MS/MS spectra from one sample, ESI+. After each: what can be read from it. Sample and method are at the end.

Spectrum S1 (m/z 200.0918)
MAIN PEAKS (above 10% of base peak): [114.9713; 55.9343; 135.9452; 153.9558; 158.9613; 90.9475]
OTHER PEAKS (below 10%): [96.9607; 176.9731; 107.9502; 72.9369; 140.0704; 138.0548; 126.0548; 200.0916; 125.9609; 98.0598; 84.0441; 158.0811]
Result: Composition C9H14NO4+; not identified further. This scan alone may not settle the call. Some main peaks are unassigned, so the spectrum may be mixed. tR 55 s.

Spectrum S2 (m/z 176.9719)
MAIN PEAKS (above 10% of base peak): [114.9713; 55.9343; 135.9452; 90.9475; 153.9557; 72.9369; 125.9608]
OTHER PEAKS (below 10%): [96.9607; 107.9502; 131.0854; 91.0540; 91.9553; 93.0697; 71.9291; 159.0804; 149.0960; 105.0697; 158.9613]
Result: Reads as inorganic or metal-containing ion. (p = 0.80). tR 56 s.

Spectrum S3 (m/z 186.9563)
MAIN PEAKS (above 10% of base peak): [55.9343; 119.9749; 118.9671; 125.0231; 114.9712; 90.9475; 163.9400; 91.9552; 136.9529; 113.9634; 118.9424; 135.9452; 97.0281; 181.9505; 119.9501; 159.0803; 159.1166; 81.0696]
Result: Reads as inorganic or metal-containing ion. (p = 0.80). tR 57 s.

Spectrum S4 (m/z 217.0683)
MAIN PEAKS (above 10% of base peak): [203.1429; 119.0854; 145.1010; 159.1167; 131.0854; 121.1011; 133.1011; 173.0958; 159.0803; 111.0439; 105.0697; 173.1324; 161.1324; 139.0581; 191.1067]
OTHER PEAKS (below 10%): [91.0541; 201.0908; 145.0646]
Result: Ion formula probably C7H14NaO6+. This scan alone may not settle the call. Some main peaks are unassigned, so the spectrum may be mixed. tR 57 s.

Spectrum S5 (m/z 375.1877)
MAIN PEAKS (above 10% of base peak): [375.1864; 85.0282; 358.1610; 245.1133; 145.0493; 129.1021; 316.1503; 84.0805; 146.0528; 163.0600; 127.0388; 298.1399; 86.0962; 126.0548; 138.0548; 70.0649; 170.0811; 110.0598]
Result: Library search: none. Ranked ion formulas (unconfirmed): C15H27N4O7+ 0.95. If right, neutral C15H26N4O7, [M+H]+. Under C15H27N4O7+: fragments: 358.1610 C15H24N3O7+, 316.1503 C13H22N3O6+, 298.1399 C13H20N3O5+, 245.1133 C10H17N2O5+, 170.0811 C8H12NO3+, 163.0600 C6H11O5+, 145.0493 C6H9O4+, 138.0548 C7H8NO2+, 129.1021 C6H13N2O+, 127.0388 C6H7O3+, 126.0548 C6H8NO2+, 110.0598 C6H8NO+, 86.0962 C5H12N+, 85.0282 C4H5O2+, 84.0805 C5H10N+, 70.0649 C4H8N+. Mass differences fit NH3 to 358.1610. tR 58 s.

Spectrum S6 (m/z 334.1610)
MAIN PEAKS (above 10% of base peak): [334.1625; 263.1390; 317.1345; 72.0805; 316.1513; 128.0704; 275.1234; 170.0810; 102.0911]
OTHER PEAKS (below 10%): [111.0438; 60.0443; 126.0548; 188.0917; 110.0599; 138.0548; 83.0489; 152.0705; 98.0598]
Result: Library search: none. Formula: undetermined. Mass differences fit NH3 to 317.1345. Fragments with one fitting formula: 170.0810 C8H12NO3+, 152.0705 C8H10NO2+, 138.0548 C7H8NO2+, 128.0704 C6H10NO2+, 126.0548 C6H8NO2+, 111.0438 C6H7O2+, 110.0599 C6H8NO+, 102.0911 C5H12NO+, 98.0598 C5H8NO+, 83.0489 C5H7O+, 72.0805 C4H10N+, 60.0443 C2H6NO+. tR 58 s.

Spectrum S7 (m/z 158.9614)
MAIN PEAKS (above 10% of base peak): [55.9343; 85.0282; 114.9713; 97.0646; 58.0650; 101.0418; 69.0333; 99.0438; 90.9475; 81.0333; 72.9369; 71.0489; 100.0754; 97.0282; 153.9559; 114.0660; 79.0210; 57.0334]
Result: Reads as inorganic or metal-containing ion. This scan alone may not settle the call. (p = 0.78). tR 59 s.

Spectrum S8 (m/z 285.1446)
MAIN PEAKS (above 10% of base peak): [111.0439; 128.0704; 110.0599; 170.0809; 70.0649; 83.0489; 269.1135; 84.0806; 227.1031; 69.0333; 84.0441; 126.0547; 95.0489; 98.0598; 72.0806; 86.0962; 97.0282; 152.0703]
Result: [M+H]+ of C13H20N2O5, probably Palythene, CC=CNC1=C(OC)C(=NCC(=O)O)CC(O)(CO)C1. This scan alone may not settle the call. (p = 0.70). tR 63 s.
Assigned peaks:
- 269.1135: C12H17N2O5+ loss of CH4
- 227.1031: C10H15N2O4+ loss of C3H6O
- 170.0809: C8H12NO3+
- 152.0703: C8H10NO2+
- 128.0704: C6H10NO2+
- 126.0547: C6H8NO2+
- 111.0439: C6H7O2+
- 110.0599: C6H8NO+
- 98.0598: C5H8NO+
- 97.0282: C5H5O2+
- 95.0489: C6H7O+
- 86.0962: C5H12N+
- 84.0806: C5H10N+
- 84.0441: C4H6NO+
- 83.0489: C5H7O+
- 72.0806: C4H10N+
- 70.0649: C4H8N+
- 69.0333: C4H5O+
Chance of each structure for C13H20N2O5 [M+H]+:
- Palythene, CC=CNC1=C(OC)C(=NCC(=O)O)CC(O)(CO)C1: 0.70
- something else: 0.30

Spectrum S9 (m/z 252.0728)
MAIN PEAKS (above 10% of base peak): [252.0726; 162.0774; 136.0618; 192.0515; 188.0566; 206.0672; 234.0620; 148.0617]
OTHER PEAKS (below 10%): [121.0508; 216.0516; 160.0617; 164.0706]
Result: [M+H]+ of C9H9N5O4, probably 2-(9H-purin-6-ylamino)butanedioic acid, O=C(O)CC(Nc1ncnc2[nH]cnc12)C(=O)O. Likely class: Carboxylic acids and derivatives. (p = 0.71). tR 63 s.
Assigned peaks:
- 252.0726: C9H10N5O4+ precursor
- 234.0620: C9H8N5O3+ loss of H2O
- 206.0672: C8H8N5O2+ loss of CH2O2
- 192.0515: C7H6N5O2+ from *C(Nc1ncnc2[nH]cnc12)C(=O)O
- 188.0566: C8H6N5O+ loss of CH2O2 + H2O
- 162.0774: C7H8N5+ loss of C2H2O4
- 148.0617: C6H6N5+
- 136.0618: C5H6N5+ protonated adenine
Chance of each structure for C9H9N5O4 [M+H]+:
- 2-(9H-purin-6-ylamino)butanedioic acid, O=C(O)CC(Nc1ncnc2[nH]cnc12)C(=O)O: 0.71
- something else: 0.29

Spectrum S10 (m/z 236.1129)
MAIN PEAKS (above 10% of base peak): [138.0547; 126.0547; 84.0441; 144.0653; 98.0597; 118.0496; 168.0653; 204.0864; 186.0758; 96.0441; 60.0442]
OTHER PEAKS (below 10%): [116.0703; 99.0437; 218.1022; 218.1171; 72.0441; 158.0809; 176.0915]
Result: [M+H]+ of C9H17NO6; probably Methyl 2-acetamido-2-deoxy-glucopyranoside, COC1OC(CO)C(O)C(O)C1NC(C)=O or a near isomer. Likely class: Organooxygen compounds. (p = 0.75). tR 64 s.
Assigned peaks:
- 218.1022: C9H16NO5+ loss of H2O
- 204.0864: C8H14NO5+ loss of CH4O
- 186.0758: C8H12NO4+ loss of CH6O2
- 176.0915: C7H14NO4+ loss of C2H4O2
- 168.0653: C8H10NO3+ loss of CH8O3
- 158.0809: C7H12NO3+ loss of C2H6O3
- 144.0653: C6H10NO3+ loss of C3H8O3
- 138.0547: C7H8NO2+ loss of C2H10O4
- 126.0547: C6H8NO2+
- 118.0496: C4H8NO3+
- 116.0703: C5H10NO2+
- 99.0437: C5H7O2+
- 98.0597: C5H8NO+
- 96.0441: C5H6NO+
- 84.0441: C4H6NO+
- 72.0441: C3H6NO+
- 60.0442: C2H6NO+

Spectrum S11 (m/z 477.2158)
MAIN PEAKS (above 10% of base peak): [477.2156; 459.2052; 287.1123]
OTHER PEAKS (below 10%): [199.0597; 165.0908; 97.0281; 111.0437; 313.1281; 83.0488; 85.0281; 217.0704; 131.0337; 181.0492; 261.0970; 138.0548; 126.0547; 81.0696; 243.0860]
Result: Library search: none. Formula: undetermined. Mass differences fit H2O to 459.2052. Fragments with one fitting formula: 165.0908 C10H13O2+, 138.0548 C7H8NO2+, 131.0337 C5H7O4+, 126.0547 C6H8NO2+, 111.0437 C6H7O2+, 97.0281 C5H5O2+, 85.0281 C4H5O2+, 83.0488 C5H7O+, 81.0696 C6H9+. tR 64 s.

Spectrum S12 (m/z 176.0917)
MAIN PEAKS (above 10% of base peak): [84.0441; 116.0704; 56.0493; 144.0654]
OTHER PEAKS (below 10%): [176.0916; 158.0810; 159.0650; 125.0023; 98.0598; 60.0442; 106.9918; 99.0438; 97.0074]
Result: [M+H]+ of C7H13NO4; best candidate, uncertain: dimethyl 2-aminopentanedioate, COC(=O)CCC(N)C(=O)OC. (p = 0.69). tR 66 s.
Assigned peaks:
- 176.0916: C7H14NO4+ precursor
- 159.0650: C7H11O4+ loss of NH3
- 158.0810: C7H12NO3+ loss of H2O
- 144.0654: C6H10NO3+ loss of CH4O
- 116.0704: C5H10NO2+ loss of C2H4O2
- 84.0441: C4H6NO+ loss of C3H8O3
- 56.0493: C3H6N+
Chance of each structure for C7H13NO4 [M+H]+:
- dimethyl 2-aminopentanedioate, COC(=O)CCC(N)C(=O)OC: 0.69
- something else: 0.31

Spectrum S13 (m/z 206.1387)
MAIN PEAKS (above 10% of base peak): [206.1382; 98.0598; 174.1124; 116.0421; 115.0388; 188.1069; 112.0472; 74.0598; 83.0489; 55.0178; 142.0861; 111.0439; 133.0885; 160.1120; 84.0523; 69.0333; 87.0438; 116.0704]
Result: Ion formula probably C9H20NO4+. (p = 0.79). tR 66 s.
Assigned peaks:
- 206.1382: C9H20NO4+ precursor
- 174.1124: C8H16NO3+ loss of CH4O
- 142.0861: C7H12NO2+ loss of C2H8O2
- 133.0885: C9H11N+•
- 116.0704: C5H10NO2+ loss of C4H10O2
- 111.0439: C6H7O2+ loss of C3H13NO2
- 98.0598: C5H8NO+
- 87.0438: C4H7O2+
- 83.0489: C5H7O+
- 74.0598: C3H8NO+
- 69.0333: C4H5O+
- 55.0178: C3H3O+

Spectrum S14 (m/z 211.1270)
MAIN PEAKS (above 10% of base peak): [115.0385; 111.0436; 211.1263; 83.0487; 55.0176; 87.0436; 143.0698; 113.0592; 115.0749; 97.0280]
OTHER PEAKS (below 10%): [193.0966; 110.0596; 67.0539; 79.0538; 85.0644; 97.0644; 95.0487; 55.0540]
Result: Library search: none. Formula: undetermined. Fragments with one fitting formula: 79.0538 C6H7+, 67.0539 C5H7+. tR 67 s.

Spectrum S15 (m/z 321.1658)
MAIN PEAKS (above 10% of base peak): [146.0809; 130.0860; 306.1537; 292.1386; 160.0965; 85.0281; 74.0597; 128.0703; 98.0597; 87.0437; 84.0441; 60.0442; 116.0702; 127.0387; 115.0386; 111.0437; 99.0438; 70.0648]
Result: Ion formula probably C13H25N2O7+. (p = 0.79). tR 68 s.
Assigned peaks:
- 292.1386: C12H22NO7+ loss of CH3N
- 160.0965: C7H14NO3+
- 146.0809: C6H12NO3+
- 130.0860: C6H12NO2+
- 128.0703: C6H10NO2+
- 127.0387: C6H7O3+
- 116.0702: C5H10NO2+
- 115.0386: C5H7O3+
- 111.0437: C6H7O2+
- 99.0438: C5H7O2+
- 98.0597: C5H8NO+
- 87.0437: C4H7O2+
- 85.0281: C4H5O2+
- 84.0441: C4H6NO+
- 74.0597: C3H8NO+
- 70.0648: C4H8N+
- 60.0442: C2H6NO+

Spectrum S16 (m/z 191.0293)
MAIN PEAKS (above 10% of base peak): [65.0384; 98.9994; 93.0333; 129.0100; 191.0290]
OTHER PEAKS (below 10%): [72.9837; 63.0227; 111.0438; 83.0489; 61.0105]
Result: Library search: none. Ranked ion formulas (unconfirmed): C8H12ClOS+ 0.10; C7H12O2PS+ 0.09. Fragments with one fitting formula: 93.0333 C6H5O+. tR 68 s.

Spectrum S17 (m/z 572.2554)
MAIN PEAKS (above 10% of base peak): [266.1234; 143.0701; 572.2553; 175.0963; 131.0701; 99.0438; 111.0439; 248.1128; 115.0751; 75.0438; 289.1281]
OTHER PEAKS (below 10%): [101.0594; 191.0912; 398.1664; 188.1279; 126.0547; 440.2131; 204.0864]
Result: Ion formula probably C23H42NO15+. (p = 0.67). tR 68 s.
Assigned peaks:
- 572.2553: C23H42NO15+ precursor
- 289.1281: C13H21O7+
- 266.1234: C10H20NO7+
- 248.1128: C10H18NO6+
- 191.0912: C8H15O5+
- 175.0963: C8H15O4+
- 143.0701: C7H11O3+
- 131.0701: C6H11O3+
- 115.0751: C6H11O2+
- 111.0439: C6H7O2+
- 101.0594: C5H9O2+
- 99.0438: C5H7O2+
- 75.0438: C3H7O2+

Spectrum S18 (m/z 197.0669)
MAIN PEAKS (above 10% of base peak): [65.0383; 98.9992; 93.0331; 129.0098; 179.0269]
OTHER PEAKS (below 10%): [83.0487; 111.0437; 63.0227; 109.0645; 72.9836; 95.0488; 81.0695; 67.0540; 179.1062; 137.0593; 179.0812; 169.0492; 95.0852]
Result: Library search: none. Formula: undetermined. Fragments with one fitting formula: 95.0488 C6H7O+, 93.0331 C6H5O+, 65.0383 C5H5+, 63.0227 C5H3+. tR 69 s.

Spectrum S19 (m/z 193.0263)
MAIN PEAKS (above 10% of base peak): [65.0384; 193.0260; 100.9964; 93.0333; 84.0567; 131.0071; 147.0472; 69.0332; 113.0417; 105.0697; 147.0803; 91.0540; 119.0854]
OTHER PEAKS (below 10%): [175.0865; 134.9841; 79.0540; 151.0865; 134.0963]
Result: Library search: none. Formula: undetermined. Fragments with one fitting formula: 79.0540 C6H7+, 69.0332 C4H5O+, 65.0384 C5H5+. tR 70 s.

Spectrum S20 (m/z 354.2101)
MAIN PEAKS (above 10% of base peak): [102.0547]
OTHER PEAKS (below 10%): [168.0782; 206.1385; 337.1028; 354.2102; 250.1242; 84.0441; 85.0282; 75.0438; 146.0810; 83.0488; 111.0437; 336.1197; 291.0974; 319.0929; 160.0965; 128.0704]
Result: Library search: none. Ranked ion formulas (unconfirmed): C19H32NO3S+ 0.52. If right, neutral C19H31NO3S, [M+H]+. Under C19H32NO3S+: fragment formulas: 102.0547 C4H8NO2+, 84.0441 C4H6NO+. tR 70 s.

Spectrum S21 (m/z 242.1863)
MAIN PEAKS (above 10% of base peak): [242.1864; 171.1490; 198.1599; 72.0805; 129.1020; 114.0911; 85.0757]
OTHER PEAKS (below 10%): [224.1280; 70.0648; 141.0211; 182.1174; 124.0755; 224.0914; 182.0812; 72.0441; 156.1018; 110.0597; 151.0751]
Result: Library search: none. Ranked ion formulas (unconfirmed): C12H24N3O2+ 0.46. Fragments with one fitting formula: 171.1490 C9H19N2O+, 156.1018 C8H14NO2+, 129.1020 C6H13N2O+, 124.0755 C7H10NO+, 114.0911 C6H12NO+, 110.0597 C6H8NO+, 85.0757 C4H9N2+, 72.0805 C4H10N+, 72.0441 C3H6NO+, 70.0648 C4H8N+. Often a marker: 70.0648 (proline immonium); isomers are possible. tR 71 s.

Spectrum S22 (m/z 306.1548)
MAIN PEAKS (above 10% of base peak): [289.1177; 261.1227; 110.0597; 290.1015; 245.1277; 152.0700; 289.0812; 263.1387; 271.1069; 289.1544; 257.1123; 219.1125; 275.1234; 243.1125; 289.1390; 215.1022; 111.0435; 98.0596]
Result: Composition C13H24NO7+; not identified further. Possibly formed in the source. tR 71 s.

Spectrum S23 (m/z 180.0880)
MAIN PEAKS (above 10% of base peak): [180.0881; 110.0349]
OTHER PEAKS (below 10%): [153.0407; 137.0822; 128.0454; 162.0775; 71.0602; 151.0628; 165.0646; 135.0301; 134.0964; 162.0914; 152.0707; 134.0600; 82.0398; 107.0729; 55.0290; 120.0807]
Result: [M+H]+ of C7H9N5O; best candidate, uncertain: CN(C)c1nc2nc[nH]c2c(=O)[nH]1. Likely class: Imidazopyrimidines. (p = 0.50). tR 71 s.
Assigned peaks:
- 180.0881: C7H10N5O+ precursor
- 162.0775: C7H8N5+ loss of H2O
- 137.0822: C6H9N4+ loss of HNCO
- 135.0301: C5H3N4O+ loss of C2H7N
- 110.0349: C4H4N3O+ loss of C3H6N2
- 82.0398: C3H4N3+ loss of C4H6N2O
- 71.0602: C3H7N2+
Chance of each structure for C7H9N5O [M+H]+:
- CN(C)c1nc2nc[nH]c2c(=O)[nH]1: 0.50
- something else: 0.50

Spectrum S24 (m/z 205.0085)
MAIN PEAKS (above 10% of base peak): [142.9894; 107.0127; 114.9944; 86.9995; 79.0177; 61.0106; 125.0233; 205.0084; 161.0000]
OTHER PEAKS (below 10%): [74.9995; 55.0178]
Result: Probably not a sample metabolite as such: calcium adduct ion, CaC5H11NO3S+. (p = 0.60). tR 72 s.

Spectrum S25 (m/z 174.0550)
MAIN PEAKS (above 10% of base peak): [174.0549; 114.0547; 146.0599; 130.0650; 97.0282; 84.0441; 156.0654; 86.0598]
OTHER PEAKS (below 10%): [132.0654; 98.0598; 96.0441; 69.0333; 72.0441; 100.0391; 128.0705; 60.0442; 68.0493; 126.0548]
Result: Composition C10H8NO2+; not identified further. tR 72 s.

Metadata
Instrument: Orbitrap Fusion Lumos
Material: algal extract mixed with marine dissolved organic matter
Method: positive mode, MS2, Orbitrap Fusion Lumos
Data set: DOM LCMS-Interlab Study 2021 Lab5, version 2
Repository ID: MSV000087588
